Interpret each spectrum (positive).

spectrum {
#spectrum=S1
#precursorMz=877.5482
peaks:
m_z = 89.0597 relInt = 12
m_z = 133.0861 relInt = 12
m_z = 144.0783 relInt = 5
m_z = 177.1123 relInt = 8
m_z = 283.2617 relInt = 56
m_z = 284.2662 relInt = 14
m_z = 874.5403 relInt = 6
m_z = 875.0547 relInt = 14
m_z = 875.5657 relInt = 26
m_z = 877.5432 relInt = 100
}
Low-mass fragments fit 133.0861 C6H13O3+, 89.0597 C4H9O2+. Commonly read as 133.0861 (polyethylene glycol unit), 89.0597 (polyethylene glycol unit), though other structures fit. It comes off at 7.0 min.

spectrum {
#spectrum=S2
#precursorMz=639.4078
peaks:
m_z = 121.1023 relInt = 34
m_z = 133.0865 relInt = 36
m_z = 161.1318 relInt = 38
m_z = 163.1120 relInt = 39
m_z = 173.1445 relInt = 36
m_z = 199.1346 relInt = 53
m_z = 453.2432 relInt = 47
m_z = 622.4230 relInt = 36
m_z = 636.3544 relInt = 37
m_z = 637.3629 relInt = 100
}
Low-mass fragments fit 163.1120 C11H15O+, 161.1318 C12H17+. It comes off at 5.6 min.

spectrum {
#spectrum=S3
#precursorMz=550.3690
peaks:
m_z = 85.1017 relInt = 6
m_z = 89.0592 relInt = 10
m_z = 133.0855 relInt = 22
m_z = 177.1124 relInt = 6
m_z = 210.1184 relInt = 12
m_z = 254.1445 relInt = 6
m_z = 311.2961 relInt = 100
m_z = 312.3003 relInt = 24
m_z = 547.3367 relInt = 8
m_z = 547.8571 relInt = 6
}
Low-mass fragments fit 133.0855 C6H13O3+, 89.0592 C4H9O2+, 85.1017 C6H13+. Commonly read as 133.0855 (polyethylene glycol unit), though other structures fit. It comes off at 7.7 min.

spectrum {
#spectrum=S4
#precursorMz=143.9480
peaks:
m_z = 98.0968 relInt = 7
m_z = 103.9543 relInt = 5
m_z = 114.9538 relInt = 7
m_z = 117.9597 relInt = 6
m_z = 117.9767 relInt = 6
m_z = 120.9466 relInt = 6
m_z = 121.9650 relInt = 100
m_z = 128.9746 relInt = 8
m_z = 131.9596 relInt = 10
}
Reads as inorganic or metal-containing ion. It comes off at 10.3 min.

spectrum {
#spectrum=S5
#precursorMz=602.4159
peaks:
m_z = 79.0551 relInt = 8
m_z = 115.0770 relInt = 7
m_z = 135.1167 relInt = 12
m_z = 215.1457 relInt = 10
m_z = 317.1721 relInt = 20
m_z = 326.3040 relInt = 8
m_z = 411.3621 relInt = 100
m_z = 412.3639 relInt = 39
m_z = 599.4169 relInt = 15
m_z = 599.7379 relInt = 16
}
Low-mass fragments fit 135.1167 C10H15+. Candidate ion formulas, none certain: C34H56N3O6+ (61% of fragment height). It comes off at 9.0 min.
